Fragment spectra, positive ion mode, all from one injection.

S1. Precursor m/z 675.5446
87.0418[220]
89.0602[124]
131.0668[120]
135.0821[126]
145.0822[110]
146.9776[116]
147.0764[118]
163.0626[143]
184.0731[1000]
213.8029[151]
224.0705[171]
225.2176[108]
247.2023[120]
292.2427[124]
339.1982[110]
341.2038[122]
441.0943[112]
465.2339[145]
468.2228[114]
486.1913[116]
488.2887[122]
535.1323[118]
Probably SM 32:1;O2, C37H75N2O6P, as [M+H]+. Elutes at 7.3 min.

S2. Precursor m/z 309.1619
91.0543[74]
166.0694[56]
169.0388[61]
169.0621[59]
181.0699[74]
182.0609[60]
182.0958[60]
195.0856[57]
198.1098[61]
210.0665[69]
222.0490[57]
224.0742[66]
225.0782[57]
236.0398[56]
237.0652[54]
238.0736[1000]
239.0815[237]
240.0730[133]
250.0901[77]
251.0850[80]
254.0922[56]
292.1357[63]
Likely formula C19H20N2O2 ([M+H]+, ion C19H21N2O2+). This scan alone may not settle the call. Elutes at 7.4 min.
Annotated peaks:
- 91.0543 C7H7+
- 182.0609 C12H8NO+
- 182.0958 C13H12N+
- 237.0652 C14H9N2O2+ (C5H12 lost)
- 239.0815 C14H11N2O2+ (C5H10 lost)

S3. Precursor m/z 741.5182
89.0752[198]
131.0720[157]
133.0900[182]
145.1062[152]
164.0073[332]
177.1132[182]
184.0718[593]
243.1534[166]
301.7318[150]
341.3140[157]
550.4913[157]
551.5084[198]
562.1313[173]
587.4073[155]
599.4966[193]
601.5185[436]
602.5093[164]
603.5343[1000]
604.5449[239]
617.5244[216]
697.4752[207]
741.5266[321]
Best ion formula, uncertain: C39H76NNaO8P+. What was isolated is the M+1 isotope of that ion. Elutes at 7.5 min.

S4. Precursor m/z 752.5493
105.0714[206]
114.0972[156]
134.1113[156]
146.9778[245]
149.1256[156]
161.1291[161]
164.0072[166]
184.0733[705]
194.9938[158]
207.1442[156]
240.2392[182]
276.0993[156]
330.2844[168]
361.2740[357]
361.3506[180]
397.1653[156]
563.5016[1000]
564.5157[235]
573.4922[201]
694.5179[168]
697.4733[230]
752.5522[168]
Best ion formula, uncertain: C41H80NNaO7P+. Another ion of the same compound would help confirm this. Elutes at 8.7 min.
Annotated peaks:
- 164.0072 C2H8NNaO4P+
- 361.2740 C23H37O3+
- 564.5157 C39H66NO+
- 752.5522 C41H80NNaO7P+ (precursor)

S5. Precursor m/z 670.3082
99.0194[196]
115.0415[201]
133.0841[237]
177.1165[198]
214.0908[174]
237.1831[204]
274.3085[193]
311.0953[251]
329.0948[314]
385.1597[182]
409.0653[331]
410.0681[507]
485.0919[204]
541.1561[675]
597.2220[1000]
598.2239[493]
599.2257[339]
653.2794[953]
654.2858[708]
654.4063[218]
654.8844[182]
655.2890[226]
Mass differences fit NH3 to 653.2794. Elutes at 9.3 min.

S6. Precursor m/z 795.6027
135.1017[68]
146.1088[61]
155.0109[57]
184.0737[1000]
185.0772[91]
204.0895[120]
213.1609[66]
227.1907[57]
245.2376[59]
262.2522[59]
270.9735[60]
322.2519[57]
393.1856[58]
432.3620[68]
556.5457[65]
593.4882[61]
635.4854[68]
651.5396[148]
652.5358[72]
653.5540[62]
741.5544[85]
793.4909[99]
A weak lead: SM 40:5;O3, C45H83N2O7P, [M+H]+. Elutes at 9.4 min.
Annotated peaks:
- 135.1017 C6H15O3+
- 213.1609 C11H21N2O2+
- 262.2522 C18H32N+
- 556.5457 C38H70NO+
- 741.5544 C41H78N2O7P+ (C4H6 lost)

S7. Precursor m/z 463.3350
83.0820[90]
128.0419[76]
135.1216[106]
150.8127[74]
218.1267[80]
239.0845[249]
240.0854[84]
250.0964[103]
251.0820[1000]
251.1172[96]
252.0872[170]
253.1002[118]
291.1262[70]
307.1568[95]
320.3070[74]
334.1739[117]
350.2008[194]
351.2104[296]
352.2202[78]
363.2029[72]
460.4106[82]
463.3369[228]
[M+H]+ of C30H42N2O2; a weak lead is 1,4-bis(octylamino)anthracene-9,10-dione, CCCCCCCCNc1ccc(NCCCCCCCC)c2c1C(=O)c1ccccc1C2=O or something close to it. Class: Anthracenes. This scan alone may not settle the call. Elutes at 11.2 min.
Ranked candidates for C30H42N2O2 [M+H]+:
- 30% 1,4-bis(2-ethylhexylamino)anthracene-9,10-dione, CCCCC(CC)CNc1ccc(NCC(CC)CCCC)c2c1C(=O)c1ccccc1C2=O
- 12% 1,4-bis(octylamino)anthracene-9,10-dione, CCCCCCCCNc1ccc(NCCCCCCCC)c2c1C(=O)c1ccccc1C2=O
- 58% other
Annotated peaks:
- 239.0845 C19H11+
- 251.0820 C15H11N2O2+
- 251.1172 C16H15N2O+
- 253.1002 C20H13+
- 363.2029 C23H27N2O2+

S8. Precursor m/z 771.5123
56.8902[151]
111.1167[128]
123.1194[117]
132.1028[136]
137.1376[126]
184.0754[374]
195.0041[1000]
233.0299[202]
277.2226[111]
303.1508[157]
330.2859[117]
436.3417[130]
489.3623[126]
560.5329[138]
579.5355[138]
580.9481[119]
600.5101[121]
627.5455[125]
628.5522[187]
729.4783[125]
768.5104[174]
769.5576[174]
Fragments with one fitting formula: 132.1028 C6H14NO2+, 111.1167 C8H15+. Elutes at 12.8 min.

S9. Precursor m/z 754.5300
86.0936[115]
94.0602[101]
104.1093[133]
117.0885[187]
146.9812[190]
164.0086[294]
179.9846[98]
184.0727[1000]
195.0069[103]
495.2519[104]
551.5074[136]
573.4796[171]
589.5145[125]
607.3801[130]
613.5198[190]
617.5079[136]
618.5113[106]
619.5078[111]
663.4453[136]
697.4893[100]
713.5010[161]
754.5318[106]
Best ion formula, uncertain: C40H78NNaO8P+. Another ion of the same compound would help confirm this. Elutes at 13.1 min.
Annotated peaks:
- 146.9812 C2H5NaO4P+
- 164.0086 C2H8NNaO4P+
- 613.5198 C38H70NaO4+
- 713.5010 C38H75NaO8P+ (C2H3N lost)
- 754.5318 C40H78NNaO8P+ (precursor)

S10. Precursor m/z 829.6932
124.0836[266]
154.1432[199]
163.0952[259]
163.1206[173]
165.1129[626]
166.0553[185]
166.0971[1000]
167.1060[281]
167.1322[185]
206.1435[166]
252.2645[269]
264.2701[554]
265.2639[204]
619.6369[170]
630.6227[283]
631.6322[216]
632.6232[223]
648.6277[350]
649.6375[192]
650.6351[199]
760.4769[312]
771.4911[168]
Best ion formula, uncertain: C48H94NO9+. What was isolated is the M+1 isotope of that ion. Elutes at 13.1 min.

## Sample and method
Species named by the depositors: Homo sapiens
MS platform: maXis
Preparation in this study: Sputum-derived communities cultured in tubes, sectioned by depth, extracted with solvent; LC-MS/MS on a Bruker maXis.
Treatment: untreated
Material: sputum culture section
Study: 3D WinCF Tubes
